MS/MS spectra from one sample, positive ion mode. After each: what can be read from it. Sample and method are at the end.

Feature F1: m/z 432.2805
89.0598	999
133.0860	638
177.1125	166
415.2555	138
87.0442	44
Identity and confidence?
[M+NH4]+ of C18H38O10, probably Nonaethylene glycol, OCCOCCOCCOCCOCCOCCOCCOCCOCCO. Class: Organooxygen compounds. Confidence 0.88. RT = 6.6 min.
Annotated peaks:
- 87.0442: C4H7O2+
- 89.0598: C4H9O2+
- 133.0860: C6H13O3+
- 177.1125: C8H17O4+
Possible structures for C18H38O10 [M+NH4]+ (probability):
- Nonaethylene glycol, OCCOCCOCCOCCOCCOCCOCCOCCOCCO 0.88
- something else 0.12

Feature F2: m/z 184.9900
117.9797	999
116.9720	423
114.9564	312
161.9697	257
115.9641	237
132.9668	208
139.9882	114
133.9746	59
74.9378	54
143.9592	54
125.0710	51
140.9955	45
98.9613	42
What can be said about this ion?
Reads as inorganic or metal-containing ion. Confidence 0.80. RT = 6.6 min

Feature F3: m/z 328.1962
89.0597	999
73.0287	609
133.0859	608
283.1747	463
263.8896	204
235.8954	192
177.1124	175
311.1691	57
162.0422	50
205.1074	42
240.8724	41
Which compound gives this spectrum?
[M+NH4]+ of C13H26O8, probably O=COCCOCCOCCOCCOCCOCCO. Class: Carboxylic acids and derivatives. Confidence 0.74. RT = 6.6 min.
Annotated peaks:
- 73.0287: C3H5O2+
- 89.0597: C4H9O2+
- 133.0859: C6H13O3+ (C7H17NO5 lost)
- 177.1124: C8H17O4+ (C5H13NO4 lost)
- 283.1747: C12H27O7+ (CH3NO lost)
- 311.1691: C13H27O8+ (NH3 lost)
Possible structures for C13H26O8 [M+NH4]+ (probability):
- O=COCCOCCOCCOCCOCCOCCO 0.74
- something else 0.26

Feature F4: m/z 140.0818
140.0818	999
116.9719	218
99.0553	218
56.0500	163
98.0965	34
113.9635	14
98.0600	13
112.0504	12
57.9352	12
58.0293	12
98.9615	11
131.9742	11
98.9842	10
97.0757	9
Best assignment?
Ion formula C6H10N3O+; adduct and structure open. Confidence 1.00. RT = 6.6 min.
Annotated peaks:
- 56.0500: C3H6N+ (C3H4N2O lost)
- 58.0293: C2H4NO+ (C4H6N2 lost)
- 97.0757: C5H9N2+ (HNCO lost)
- 98.0600: C5H8NO+ (CH2N2 lost)
- 99.0553: C4H7N2O+ (C2H3N lost)
- 112.0504: C4H6N3O+ (C2H4 lost)
- 140.0818: precursor

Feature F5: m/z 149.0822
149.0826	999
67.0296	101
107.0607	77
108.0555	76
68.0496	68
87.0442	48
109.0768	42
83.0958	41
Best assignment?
Best ion formula, uncertain: C7H9N4+. Confidence 0.61. RT = 6.6 min.
Annotated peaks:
- 67.0296: C3H3N2+ (C4H6N2 lost)
- 68.0496: C4H6N+ (C3H3N3 lost)
- 107.0607: C6H7N2+ (CH2N2 lost)
- 108.0555: C5H6N3+ (C2H3N lost)
- 109.0768: C6H9N2+ (CN2 lost)
- 149.0826: precursor

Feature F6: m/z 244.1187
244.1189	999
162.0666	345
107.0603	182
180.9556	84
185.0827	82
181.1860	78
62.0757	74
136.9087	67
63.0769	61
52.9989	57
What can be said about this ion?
Low-mass fragments fit 107.0603 C6H7N2+. Tentative formulas, best first: C12H14N5O+ (45% of fragment height). RT = 6.6 min

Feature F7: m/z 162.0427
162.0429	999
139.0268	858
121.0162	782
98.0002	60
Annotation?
Probably not a sample metabolite as such: calcium adduct ion, CaC2H10N4O2+. Confidence 0.67. RT = 6.7 min

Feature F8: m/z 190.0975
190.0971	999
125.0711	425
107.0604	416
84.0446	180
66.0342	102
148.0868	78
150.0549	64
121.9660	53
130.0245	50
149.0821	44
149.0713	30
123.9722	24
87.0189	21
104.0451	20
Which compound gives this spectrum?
Ion C10H12N3O+, likely [M+H]+ of C10H11N3O; structure open. Confidence 0.90. RT = 6.7 min.
Annotated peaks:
- 66.0342: C4H4N+ (C6H8N2O lost)
- 84.0446: C4H6NO+ (C6H6N2 lost)
- 107.0604: C6H7N2+ (C4H5NO lost)
- 125.0711: C6H9N2O+ (C4H3N lost)
- 148.0868: C8H10N3+ (C2H2O lost)
- 149.0713: C8H9N2O+ (C2H3N lost)
- 190.0971: precursor
Possible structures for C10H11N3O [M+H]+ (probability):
- Cc1cc(C)n2c(=O)cc(C)nc2n1 (in silico) 0.20
- something else 0.80

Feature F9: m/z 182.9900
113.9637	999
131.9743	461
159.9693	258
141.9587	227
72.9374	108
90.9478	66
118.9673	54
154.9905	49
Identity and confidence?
Reads as inorganic or metal-containing ion. Confidence 0.80. RT = 6.8 min

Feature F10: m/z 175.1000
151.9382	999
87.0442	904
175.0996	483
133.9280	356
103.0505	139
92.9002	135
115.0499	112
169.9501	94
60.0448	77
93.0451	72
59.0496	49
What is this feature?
Low-mass fragments fit 93.0451 C5H5N2+. RT = 6.8 min

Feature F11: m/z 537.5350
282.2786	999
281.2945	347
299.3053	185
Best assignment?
Likely N-[2-(hexadecanoylamino)ethyl]hexadecanamide, CCCCCCCCCCCCCCCC(=O)NCCNC(=O)CCCCCCCCCCCCCCC or a close isomer (C34H68N2O2, [M+H]+). Class: Fatty Acyls. Confidence 0.73. RT = 6.9 min.
Annotated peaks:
- 281.2945: C18H37N2+
- 282.2786: C18H36NO+
- 299.3053: C18H39N2O+
Possible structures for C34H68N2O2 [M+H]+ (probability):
- N-[2-(hexadecanoylamino)ethyl]hexadecanamide, CCCCCCCCCCCCCCCC(=O)NCCNC(=O)CCCCCCCCCCCCCCC 0.73
- 2-hexyl-N-[2-(2-hexyldecanoylamino)ethyl]decanamide, CCCCCCCCC(CCCCCC)C(=O)NCCNC(=O)C(CCCCCC)CCCCCCCC 0.04
- something else 0.23

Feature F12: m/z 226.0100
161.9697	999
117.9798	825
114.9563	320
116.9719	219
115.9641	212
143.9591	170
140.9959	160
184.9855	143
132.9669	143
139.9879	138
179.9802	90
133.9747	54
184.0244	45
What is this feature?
Reads as inorganic or metal-containing ion. Confidence 0.80. RT = 6.9 min

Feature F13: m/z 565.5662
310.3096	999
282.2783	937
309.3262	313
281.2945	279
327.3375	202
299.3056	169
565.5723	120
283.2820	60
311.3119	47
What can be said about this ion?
Likely N-[2-(hexadecanoylamino)ethyl]octadecanamide, CCCCCCCCCCCCCCCCCC(=O)NCCNC(=O)CCCCCCCCCCCCCCC or a close isomer (C36H72N2O2, [M+H]+). Class: Fatty Acyls. Confidence 0.73. RT = 6.9 min.
Annotated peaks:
- 281.2945: C18H37N2+
- 282.2783: C18H36NO+
- 299.3056: C18H39N2O+
- 309.3262: C20H41N2+
- 310.3096: C20H40NO+
- 327.3375: C20H43N2O+
- 565.5723: precursor
Possible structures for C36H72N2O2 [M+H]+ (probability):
- N-[2-(hexadecanoylamino)ethyl]octadecanamide, CCCCCCCCCCCCCCCCCC(=O)NCCNC(=O)CCCCCCCCCCCCCCC 0.73
- something else 0.27

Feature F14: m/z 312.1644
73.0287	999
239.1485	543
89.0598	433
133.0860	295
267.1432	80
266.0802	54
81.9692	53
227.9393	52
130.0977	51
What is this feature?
Ion C12H26NO8+, likely [M+NH4]+ of C12H22O8; structure open. Confidence 0.79. RT = 6.9 min.
Annotated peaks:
- 73.0287: C3H5O2+
- 89.0598: C4H9O2+
- 133.0860: C6H13O3+ (C6H13NO5 lost)
- 239.1485: C10H23O6+ (C2H3NO2 lost)
- 267.1432: C11H23O7+ (CH3NO lost)
Possible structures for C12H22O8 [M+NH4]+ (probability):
- O=COCCOCCOCCOCCOCCOC=O (in silico) 0.16
- O=C(O)CCOCCOCCOCCOCCC(=O)O 0.05
- something else 0.79

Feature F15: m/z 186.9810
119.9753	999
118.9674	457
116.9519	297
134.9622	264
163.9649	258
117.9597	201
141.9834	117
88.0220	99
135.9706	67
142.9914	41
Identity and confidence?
Reads as inorganic or metal-containing ion. Confidence 0.80. RT = 6.9 min

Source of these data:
Mass spectrometer: Q Exactive
Preparation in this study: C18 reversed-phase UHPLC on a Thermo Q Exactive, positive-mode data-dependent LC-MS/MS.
This injection: run type: standard; material: standard mix; method: C18 reversed-phase UHPLC, Q Exactive, positive mode
Title: EMP 500 Metabolomics
